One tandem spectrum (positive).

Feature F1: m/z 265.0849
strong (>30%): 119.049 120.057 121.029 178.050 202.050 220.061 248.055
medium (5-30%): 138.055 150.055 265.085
Ion formula probably C17H13O3+. This scan alone may not settle the call. Elutes at 2.3 min.

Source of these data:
Sample origin: Zea mays
Mass spectrometer: Q-Exactive
Preparation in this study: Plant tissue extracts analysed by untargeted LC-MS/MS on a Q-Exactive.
Time: time point T4
Treatment: uninoculated control
Material: sprout
Project: Corn Time Laps II
MassIVE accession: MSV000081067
